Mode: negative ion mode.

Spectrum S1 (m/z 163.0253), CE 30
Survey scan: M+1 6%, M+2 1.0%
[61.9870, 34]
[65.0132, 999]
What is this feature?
Best ion formula, uncertain: C5H7O6-. This ion alone may not settle the call. Some main peaks are unassigned, so the spectrum may be mixed. Eluted at 56 s.

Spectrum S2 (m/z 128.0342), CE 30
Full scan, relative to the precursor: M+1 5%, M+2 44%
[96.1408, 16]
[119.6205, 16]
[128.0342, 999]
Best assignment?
Best ion formula, uncertain: C5H6NO3-. This scan alone may not settle the call. Eluted at 56 s.

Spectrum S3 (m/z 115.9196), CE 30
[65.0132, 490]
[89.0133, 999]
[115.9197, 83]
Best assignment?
Reads as inorganic or metal-containing ion. This scan alone may not settle the call. (p = 0.56) The spectrum may be mixed. Eluted at 56 s.

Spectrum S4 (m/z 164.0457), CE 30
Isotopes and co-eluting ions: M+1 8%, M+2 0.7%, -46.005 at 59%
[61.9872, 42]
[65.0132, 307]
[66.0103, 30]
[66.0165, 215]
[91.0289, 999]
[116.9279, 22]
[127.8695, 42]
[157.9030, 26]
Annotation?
Best ion formula, uncertain: C7H6N3O2-. This ion alone may not settle the call. (p = 0.79). Eluted at 57 s.
Peaks: 91.0289 = C5H3N2- loss of C2H3NO2; 65.0132 = C3HN2- loss of C4H5NO2

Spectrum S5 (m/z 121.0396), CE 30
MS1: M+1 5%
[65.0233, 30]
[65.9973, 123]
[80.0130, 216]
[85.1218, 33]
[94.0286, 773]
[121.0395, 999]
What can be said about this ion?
C6H5N2O-; most likely C6H6N2O as [M-H]-. No structure assigned. (p = 0.87). Eluted at 58 s.
Peaks: 121.0395 = precursor; 94.0286 = C5H4NO- loss of HCN; 80.0130 = C4H2NO- loss of C2H3N; 65.9973 = C3NO- loss of C3H5N

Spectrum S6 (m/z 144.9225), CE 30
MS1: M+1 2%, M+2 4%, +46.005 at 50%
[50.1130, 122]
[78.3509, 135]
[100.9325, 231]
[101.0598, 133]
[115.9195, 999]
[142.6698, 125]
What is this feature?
Reads as inorganic or metal-containing ion. (p = 0.80). Eluted at 58 s.

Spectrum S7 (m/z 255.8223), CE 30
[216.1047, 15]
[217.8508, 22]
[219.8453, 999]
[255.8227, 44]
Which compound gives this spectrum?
Reads as inorganic or metal-containing ion. This scan alone may not settle the call. (p = 0.78). Eluted at 58 s.

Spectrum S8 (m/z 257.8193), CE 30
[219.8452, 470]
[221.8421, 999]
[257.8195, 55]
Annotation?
Reads as inorganic or metal-containing ion. (p = 0.80). Eluted at 58 s.

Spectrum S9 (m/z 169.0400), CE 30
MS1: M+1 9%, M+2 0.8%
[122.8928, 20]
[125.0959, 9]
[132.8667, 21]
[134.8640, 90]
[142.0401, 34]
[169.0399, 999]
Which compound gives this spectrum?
Best ion formula, uncertain: C10H5N2O-. This ion alone may not settle the call. Eluted at 59 s.

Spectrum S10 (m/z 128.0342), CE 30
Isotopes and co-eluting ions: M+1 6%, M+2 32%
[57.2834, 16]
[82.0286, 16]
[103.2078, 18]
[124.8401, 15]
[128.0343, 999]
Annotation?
Ion formula C5H6NO3-; adduct and structure open. Eluted at 59 s.

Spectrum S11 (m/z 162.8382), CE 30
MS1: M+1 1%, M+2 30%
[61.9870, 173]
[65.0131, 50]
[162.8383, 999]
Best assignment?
Reads as inorganic or metal-containing ion. This scan alone may not settle the call. (p = 0.78). Eluted at 59 s.

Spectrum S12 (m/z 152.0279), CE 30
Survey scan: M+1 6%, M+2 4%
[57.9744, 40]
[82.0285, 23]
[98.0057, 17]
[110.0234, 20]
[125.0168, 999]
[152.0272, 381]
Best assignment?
C6H6N3S-; most likely C6H7N3S as [M-H]-. No structure assigned. (p = 0.85). Eluted at 60 s.
Peaks: 152.0272 = precursor; 125.0168 = C5H5N2S- loss of HCN; 57.9744 = CNS- loss of C5H6N2

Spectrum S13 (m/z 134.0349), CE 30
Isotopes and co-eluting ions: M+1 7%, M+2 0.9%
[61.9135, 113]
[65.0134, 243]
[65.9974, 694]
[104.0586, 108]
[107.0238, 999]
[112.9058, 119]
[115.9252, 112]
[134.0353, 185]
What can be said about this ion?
C6H4N3O-; most likely C6H5N3O as [M-H]-. No structure assigned. (p = 0.76). Eluted at 60 s.
Structure candidates for C6H5N3O [M-H]-, most likely first: 1H-pyrrolo[3,4-c]oxazin-3-imine, N=c1cc2cncc-2[nH]o1, p=0.07; cyclopenta[c][1,2,5]oxadiazol-3-ylmethanimine, N=Cn1onc2cccc1-2, p=0.07; 1H-pyrrolo[3,2-c]oxazin-3-imine, N=c1cc2nccc-2[nH]o1, p=0.05; pyrrolo[3,2-c][1,2]oxazol-1-ylmethanimine, N=Cn1occ2nccc1-2, p=0.03; not listed, p=0.78
Peaks: 134.0353 = precursor; 107.0238 = C5H3N2O- loss of HCN; 65.9974 = C3NO- loss of C3H4N2; 65.0134 = C3HN2- loss of C3H3NO

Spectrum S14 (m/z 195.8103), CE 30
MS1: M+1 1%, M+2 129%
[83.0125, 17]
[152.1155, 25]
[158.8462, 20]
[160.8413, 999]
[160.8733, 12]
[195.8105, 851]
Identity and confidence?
Reads as inorganic or metal-containing ion. (p = 0.80). Eluted at 61 s.

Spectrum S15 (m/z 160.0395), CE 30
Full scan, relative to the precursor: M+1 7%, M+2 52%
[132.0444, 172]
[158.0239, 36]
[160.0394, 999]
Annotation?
C9H6NO2-; most likely C9H7NO2 as [M-H]-. No structure assigned. This scan alone may not settle the call. (p = 0.72). Eluted at 61 s.
Peaks: 160.0394 = precursor; 132.0444 = C8H6NO- loss of CO

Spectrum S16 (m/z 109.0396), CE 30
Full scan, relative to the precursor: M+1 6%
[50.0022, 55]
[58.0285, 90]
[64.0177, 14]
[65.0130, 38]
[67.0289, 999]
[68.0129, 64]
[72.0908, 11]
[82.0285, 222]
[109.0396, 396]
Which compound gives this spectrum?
Losses from the precursor: HCN to 82.0285, C2H2O to 67.0289. Small ions: 68.0129 C3H2NO-, 67.0289 C3H3N2-. Formula: undetermined. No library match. Eluted at 62 s.

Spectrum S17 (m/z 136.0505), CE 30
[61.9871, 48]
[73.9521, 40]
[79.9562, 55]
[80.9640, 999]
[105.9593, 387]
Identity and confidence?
Best ion formula, uncertain: C6H6N3O-. The spectrum may be mixed. Eluted at 62 s.

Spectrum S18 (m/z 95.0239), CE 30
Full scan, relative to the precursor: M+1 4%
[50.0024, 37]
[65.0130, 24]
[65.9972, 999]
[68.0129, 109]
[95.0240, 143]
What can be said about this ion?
C4H3N2O-; most likely C4H4N2O as [M-H]-. No structure assigned. (p = 0.86). Eluted at 62 s.
Peaks: 95.0240 = precursor; 68.0129 = C3H2NO- loss of HCN; 65.9972 = C3NO- loss of CH3N

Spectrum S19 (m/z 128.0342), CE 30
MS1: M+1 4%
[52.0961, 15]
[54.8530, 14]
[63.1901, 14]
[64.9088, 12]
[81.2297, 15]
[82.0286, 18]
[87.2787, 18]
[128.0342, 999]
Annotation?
Ion formula C5H6NO3-; adduct and structure open. Eluted at 63 s.

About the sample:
Species: Arabidopsis thaliana
MS platform: Thermo Q Exactive HF hybrid Orbitrap
Method: HILIC amide, negative mode
Material: plant tissue
Title: Arabidopsis Nit1 knockout metabolomics
